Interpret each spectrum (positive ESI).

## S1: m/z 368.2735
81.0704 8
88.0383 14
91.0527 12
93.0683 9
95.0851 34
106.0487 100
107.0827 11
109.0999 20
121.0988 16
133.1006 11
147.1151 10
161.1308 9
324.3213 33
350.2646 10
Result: Small ions: 133.1006 C10H13+, 95.0851 C7H11+, 88.0383 C3H6NO2+, 81.0704 C6H9+. No formula scored well. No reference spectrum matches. Retention time: 6.9 min.

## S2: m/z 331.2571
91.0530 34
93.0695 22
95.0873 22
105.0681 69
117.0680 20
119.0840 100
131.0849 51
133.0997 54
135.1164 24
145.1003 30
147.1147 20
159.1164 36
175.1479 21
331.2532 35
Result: Small ions: 131.0849 C10H11+, 93.0695 C7H9+. No formula scored well. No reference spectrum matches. Retention time: 7.2 min.

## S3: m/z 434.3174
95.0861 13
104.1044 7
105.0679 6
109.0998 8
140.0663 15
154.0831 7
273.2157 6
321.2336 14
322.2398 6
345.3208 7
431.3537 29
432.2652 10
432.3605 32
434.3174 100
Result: Small ions: 95.0861 C7H11+. No formula scored well. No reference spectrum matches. Retention time: 6.9 min.

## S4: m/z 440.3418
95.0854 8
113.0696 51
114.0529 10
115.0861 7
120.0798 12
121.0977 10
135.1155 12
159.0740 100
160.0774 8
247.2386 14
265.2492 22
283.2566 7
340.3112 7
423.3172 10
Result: Small ions: 120.0798 C8H10N+, 115.0861 C5H11N2O+, 95.0854 C7H11+. No formula scored well. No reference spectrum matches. Retention time: 7.0 min.

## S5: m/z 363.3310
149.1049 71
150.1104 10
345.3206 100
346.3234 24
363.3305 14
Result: Mass differences fit H2O to 345.3206. Tentative formulas, best first: C18H43N4O3+ 0.10. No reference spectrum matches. Retention time: 6.8 min.

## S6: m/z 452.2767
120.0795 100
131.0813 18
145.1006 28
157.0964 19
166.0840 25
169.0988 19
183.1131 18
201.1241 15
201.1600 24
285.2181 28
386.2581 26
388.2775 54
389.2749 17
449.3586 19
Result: Tentative composition C21H43NO7P+. Another ion of the same compound would help confirm this. Retention time: 6.8 min.

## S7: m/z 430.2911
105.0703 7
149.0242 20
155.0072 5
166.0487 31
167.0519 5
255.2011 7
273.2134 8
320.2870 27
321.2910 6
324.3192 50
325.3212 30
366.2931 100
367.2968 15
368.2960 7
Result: Small ions: 105.0703 C8H9+. No formula scored well. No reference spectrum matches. Retention time: 7.1 min.

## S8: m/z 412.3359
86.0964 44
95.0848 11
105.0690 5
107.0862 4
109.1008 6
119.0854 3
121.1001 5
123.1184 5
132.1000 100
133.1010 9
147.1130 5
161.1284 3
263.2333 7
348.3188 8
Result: Small ions: 109.1008 C8H13+, 105.0690 C8H9+, 95.0848 C7H11+, 86.0964 C5H12N+. No formula scored well. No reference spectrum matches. Retention time: 6.8 min.

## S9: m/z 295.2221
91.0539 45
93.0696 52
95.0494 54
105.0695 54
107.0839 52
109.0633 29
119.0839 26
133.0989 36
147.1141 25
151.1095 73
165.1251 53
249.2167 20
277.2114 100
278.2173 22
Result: Mass differences fit H2O to 277.2114, CH2O2 to 249.2167. Small ions: 95.0494 C6H7O+, 93.0696 C7H9+, 91.0539 C7H7+. No formula scored well. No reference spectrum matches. Retention time: 6.8 min.

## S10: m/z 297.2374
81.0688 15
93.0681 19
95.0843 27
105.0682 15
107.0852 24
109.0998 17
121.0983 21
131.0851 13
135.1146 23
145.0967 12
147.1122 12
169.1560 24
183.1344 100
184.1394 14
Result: Small ions: 107.0852 C8H11+. No formula scored well. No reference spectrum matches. Retention time: 7.0 min.

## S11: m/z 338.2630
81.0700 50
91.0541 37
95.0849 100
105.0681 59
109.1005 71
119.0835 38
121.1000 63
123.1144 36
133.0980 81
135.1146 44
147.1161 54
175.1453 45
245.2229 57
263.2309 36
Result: Mass differences fit C2H5NO2 to 263.2309. Small ions: 147.1161 C11H15+, 109.1005 C8H13+, 95.0849 C7H11+, 91.0541 C7H7+, 81.0700 C6H9+. No formula scored well. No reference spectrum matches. Retention time: 7.1 min.

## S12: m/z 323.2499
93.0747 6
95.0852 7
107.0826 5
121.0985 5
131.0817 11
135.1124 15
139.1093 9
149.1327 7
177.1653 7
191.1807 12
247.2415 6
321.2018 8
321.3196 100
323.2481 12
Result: Small ions: 149.1327 C11H17+, 95.0852 C7H11+. No formula scored well. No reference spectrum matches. Retention time: 7.1 min.

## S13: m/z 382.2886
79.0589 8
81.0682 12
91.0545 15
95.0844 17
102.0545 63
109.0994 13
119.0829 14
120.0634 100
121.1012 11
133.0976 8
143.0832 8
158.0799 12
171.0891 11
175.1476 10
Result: Small ions: 121.1012 C9H13+, 102.0545 C4H8NO2+, 91.0545 C7H7+. No formula scored well. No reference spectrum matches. Retention time: 7.1 min.

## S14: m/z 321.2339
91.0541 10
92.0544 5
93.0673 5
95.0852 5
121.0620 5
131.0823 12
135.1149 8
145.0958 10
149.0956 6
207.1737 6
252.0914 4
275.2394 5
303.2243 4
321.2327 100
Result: Mass differences fit H2O to 303.2243. Small ions: 95.0852 C7H11+, 91.0541 C7H7+. No formula scored well. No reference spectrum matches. Retention time: 7.2 min.

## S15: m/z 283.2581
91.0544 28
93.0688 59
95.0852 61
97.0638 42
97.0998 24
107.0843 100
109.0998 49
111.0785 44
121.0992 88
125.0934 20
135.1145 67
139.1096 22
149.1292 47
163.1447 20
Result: No formula scored well. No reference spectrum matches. Retention time: 7.1 min.

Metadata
Sample origin: Mus musculus
Mass spectrometer: impact
Method: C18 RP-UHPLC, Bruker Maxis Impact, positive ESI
Extract: methanol-water (1:1)
Material: caecum tissue
Health: healthy
Data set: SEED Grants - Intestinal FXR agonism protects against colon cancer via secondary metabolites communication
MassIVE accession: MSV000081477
